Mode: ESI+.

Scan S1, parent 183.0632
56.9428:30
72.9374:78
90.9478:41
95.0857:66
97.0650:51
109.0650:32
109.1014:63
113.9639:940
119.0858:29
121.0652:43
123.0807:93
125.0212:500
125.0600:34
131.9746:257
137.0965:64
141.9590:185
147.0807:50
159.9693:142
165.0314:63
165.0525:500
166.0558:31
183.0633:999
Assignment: Composition C7H12NaO4+; not identified further. Another ion of the same compound would help confirm this. Retention time: 0.5 min.

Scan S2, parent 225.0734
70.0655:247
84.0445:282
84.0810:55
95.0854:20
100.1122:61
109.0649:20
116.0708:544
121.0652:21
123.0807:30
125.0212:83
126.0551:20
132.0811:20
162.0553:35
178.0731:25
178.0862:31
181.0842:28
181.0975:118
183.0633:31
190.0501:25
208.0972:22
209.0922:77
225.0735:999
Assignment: Fragments with one fitting formula: 116.0708 C5H10NO2+, 84.0445 C4H6NO+, 70.0655 C4H8N+. Often a marker: 84.0445 (glutamate or glutamine fragment), 70.0655 (proline immonium); isomers are possible. Retention time: 0.5 min.

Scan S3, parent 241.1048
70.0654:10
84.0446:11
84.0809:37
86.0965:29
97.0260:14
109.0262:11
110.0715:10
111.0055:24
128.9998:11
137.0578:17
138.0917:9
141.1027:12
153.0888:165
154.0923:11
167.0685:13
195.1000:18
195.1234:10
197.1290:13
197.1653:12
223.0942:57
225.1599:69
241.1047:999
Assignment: Mass differences fit H2O to 223.0942, CH2O2 to 195.1000. Fragments with one fitting formula: 138.0917 C8H12NO+, 110.0715 C5H8N3+, 86.0965 C5H12N+, 84.0809 C5H10N+, 84.0446 C4H6NO+, 70.0654 C4H8N+. Often a marker: 86.0965 (leucine or isoleucine immonium), 84.0809 (lysine or pipecolate immonium); isomers are possible. Retention time: 0.6 min.

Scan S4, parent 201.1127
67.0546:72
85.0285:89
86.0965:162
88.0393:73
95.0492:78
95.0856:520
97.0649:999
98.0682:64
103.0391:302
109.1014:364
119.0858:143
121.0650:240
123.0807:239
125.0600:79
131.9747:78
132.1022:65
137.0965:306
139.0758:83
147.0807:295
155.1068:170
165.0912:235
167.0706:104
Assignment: Mass differences fit 2 H2O to 165.0912, CH2O2 to 155.1068, 3 H2O to 147.0807. Fragments with one fitting formula: 155.1068 C9H15O2+, 139.0758 C8H11O2+, 132.1022 C6H14NO2+, 125.0600 C7H9O2+, 109.1014 C8H13+, 103.0391 C4H7O3+, 97.0649 C6H9O+, 95.0856 C7H11+, 95.0492 C6H7O+, 85.0285 C4H5O2+, 67.0546 C5H7+. Retention time: 0.6 min.

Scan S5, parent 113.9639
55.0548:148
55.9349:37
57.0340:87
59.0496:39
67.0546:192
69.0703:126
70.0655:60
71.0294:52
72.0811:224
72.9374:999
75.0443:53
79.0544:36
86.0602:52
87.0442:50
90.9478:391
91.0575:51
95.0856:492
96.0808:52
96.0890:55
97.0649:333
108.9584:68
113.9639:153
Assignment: Probably not a sample metabolite as such: iron adduct ion, FeC2H4NO+. This scan alone may not settle the call. Confidence 0.95. Retention time: 0.6 min.

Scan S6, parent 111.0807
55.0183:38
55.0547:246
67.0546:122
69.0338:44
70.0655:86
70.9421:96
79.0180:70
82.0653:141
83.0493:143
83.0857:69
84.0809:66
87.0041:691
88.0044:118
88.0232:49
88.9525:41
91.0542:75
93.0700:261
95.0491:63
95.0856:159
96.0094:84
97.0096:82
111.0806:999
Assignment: Mass differences fit H2O to 93.0700, CO to 83.0857, C2H4 to 83.0493. Fragments with one fitting formula: 95.0856 C7H11+, 95.0491 C6H7O+, 93.0700 C7H9+, 83.0857 C6H11+, 83.0493 C5H7O+, 82.0653 C5H8N+, 70.0655 C4H8N+, 69.0338 C4H5O+, 67.0546 C5H7+, 55.0547 C4H7+, 55.0183 C3H3O+. Retention time: 0.6 min.

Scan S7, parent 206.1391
81.0701:69 C6H9+
83.0494:122 C5H7O+
84.0810:94 C5H10N+
87.0442:111 C4H7O2+
97.0649:117 C6H9O+
100.0758:193 C5H10NO+
101.0598:233 C5H9O2+
103.0392:96 C4H7O3+
107.0495:68 C7H7O+ (C2H13NO3 lost)
109.0650:105 C7H9O+ (C2H11NO3 lost)
111.0443:300 C6H7O2+ (C3H13NO2 lost)
122.0967:61 C8H12N+ (CH8O4 lost)
125.0601:375 C7H9O2+ (C2H11NO2 lost)
127.0757:50 C7H11O2+ (C2H9NO2 lost)
129.0550:158 C6H9O3+ (C3H11NO lost)
135.0445:143
143.0706:137 C7H11O3+ (C2H9NO lost)
153.0547:158
161.0811:72 C7H13O4+ (C2H7N lost)
171.0654:999
172.0686:82
189.0763:277
Assignment: Tentative composition C9H20NO4+. Another ion of the same compound would help confirm this. Confidence 0.59. Retention time: 0.6 min.

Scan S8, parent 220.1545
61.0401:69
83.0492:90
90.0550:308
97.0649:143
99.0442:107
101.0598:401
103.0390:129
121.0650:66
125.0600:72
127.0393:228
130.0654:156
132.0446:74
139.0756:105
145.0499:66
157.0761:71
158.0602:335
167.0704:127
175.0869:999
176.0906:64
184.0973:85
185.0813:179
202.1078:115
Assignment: Tentative composition C10H22NO4+. Some main peaks are unassigned, so the spectrum may be mixed. Retention time: 0.6 min.

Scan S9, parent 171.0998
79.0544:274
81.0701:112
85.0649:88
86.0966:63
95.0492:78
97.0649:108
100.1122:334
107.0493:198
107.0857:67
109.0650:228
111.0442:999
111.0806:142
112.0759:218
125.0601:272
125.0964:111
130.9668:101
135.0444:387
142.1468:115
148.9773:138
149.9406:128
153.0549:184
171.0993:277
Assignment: Fragments with one fitting formula: 125.0601 C7H9O2+, 112.0759 C6H10NO+, 111.0806 C7H11O+, 111.0442 C6H7O2+, 109.0650 C7H9O+, 107.0857 C8H11+, 97.0649 C6H9O+, 95.0492 C6H7O+, 85.0649 C5H9O+, 81.0701 C6H9+, 79.0544 C6H7+. Retention time: 0.6 min.

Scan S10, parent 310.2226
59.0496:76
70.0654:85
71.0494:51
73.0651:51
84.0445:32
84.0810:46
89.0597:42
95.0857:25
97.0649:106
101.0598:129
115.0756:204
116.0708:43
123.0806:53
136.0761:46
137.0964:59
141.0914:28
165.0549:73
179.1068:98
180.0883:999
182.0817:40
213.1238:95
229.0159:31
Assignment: Tentative composition C14H32NO6+. This scan alone may not settle the call. Retention time: 0.6 min.

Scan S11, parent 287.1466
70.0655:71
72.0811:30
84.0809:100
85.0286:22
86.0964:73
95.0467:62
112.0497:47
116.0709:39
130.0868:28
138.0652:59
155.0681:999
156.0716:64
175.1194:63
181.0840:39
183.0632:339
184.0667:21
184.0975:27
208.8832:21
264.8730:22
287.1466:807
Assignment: Fragments with one fitting formula: 86.0964 C5H12N+, 84.0809 C5H10N+, 70.0655 C4H8N+. Retention time: 0.6 min.

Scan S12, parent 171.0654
79.0544:215 C6H7+ (C2H4O4 lost)
81.0701:103 C6H9+ (C2H2O4 lost)
83.0493:54 C5H7O+ (C3H4O3 lost)
85.0649:60 C5H9O+ (C3H2O3 lost)
93.0700:57 C7H9+ (CH2O4 lost)
97.0649:91 C6H9O+ (C2H2O3 lost)
100.1122:229
107.0493:196 C7H7O+ (CH2O2 + H2O lost)
109.0650:189 C7H9O+ (CH2O3 lost)
111.0442:999 C6H7O2+ (C2H4O2 lost)
111.0806:194
112.0476:61
112.0759:134
125.0600:221 C7H9O2+ (CH2O2 lost)
125.0964:66
130.9668:78
135.0444:339 C8H7O2+ (2 H2O lost)
142.1468:73
148.9772:124
149.9406:81
153.0548:172 C8H9O3+ (H2O lost)
171.0654:96 precursor
Assignment: Likely formula C8H10O4 ([M+H]+, ion C8H11O4+). Confidence 0.83. Retention time: 0.6 min.
Candidates for C8H10O4 [M+H]+, with the chance of each: 0.07 3,4-dihydroxyphenylglycol, OCC(O)c1ccc(O)c(O)c1 | 0.04 1,6-Dihydroxy-4-methylcyclohexa-2,4-diene-1-carboxylic acid, CC1=CC(O)C(O)(C(=O)O)C=C1 | 0.89 something else

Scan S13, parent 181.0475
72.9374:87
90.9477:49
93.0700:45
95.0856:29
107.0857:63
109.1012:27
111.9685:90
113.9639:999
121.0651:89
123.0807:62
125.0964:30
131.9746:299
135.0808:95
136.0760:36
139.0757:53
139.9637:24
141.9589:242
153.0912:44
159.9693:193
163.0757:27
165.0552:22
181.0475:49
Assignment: Composition C7H10NaO4+; not identified further. Another ion of the same compound would help confirm this. Some main peaks are unassigned, so the spectrum may be mixed. Retention time: 0.6 min.

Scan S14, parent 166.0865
84.9598:351
102.9704:72
103.0543:28
107.0493:27
120.0811:999 C8H10N+ phenylalanine immonium
120.9812:24
121.0651:58 C8H9O+ (CH3NO lost)
121.0844:89
124.0760:20
125.0600:34
125.0713:39
126.0554:23
131.0495:39
148.0759:23
166.0865:219 precursor
Assignment: Likely Phenylalanine, NC(Cc1ccccc1)C(=O)O (C9H11NO2, [M+H]+). Confidence 0.82. Retention time: 0.6 min.
Candidates for C9H11NO2 [M+H]+, with the chance of each: 0.82 Phenylalanine, NC(Cc1ccccc1)C(=O)O | 0.18 something else

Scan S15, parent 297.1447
69.0702:23 C5H9+
70.0291:22 C3H4NO+
70.0655:24 C4H8N+
80.9480:20
84.0809:317 C5H10N+
85.0650:41 C5H9O+
86.0965:53 C5H12N+
87.0442:73 C4H7O2+
110.0966:28 C7H12N+
126.0553:162 C6H8NO2+
126.0916:81 C7H12NO+
130.0867:154 C6H12NO2+
131.0901:26
136.0761:47 C8H10NO+
154.0865:41 C8H12NO2+
172.0965:21 C8H14NO3+
172.9897:56
209.1286:26 C11H17N2O2+ (C3H4O3 lost)
229.0159:117
239.1141:30
255.1340:43 C12H19N2O4+ (C2H2O lost)
297.1446:999 precursor
Assignment: Likely formula C14H20N2O5 ([M+H]+, ion C14H21N2O5+). Confidence 0.89. Retention time: 0.6 min.
Candidates, with the chance of each: 0.07 CC(=O)NC(CCCCn1ccc(=O)c(O)c1C)C(=O)O as [M+H]+ (in silico) | 0.06 CC(=O)NC(CCCC[n+]1cc(O)cc(CO)c1)C(=O)O as [M]+ | 0.05 CC(=O)NC(CCCCn1cc(O)c(=O)cc1C)C(=O)O as [M+H]+ (in silico) | 0.82 something else

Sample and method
Organism: Mus musculus
MS platform: Q Exactive
Material: feces
Treatment: mono-colonized with Bacteroides uniformis
Title: Mono-Colonized GF Reporter Mice
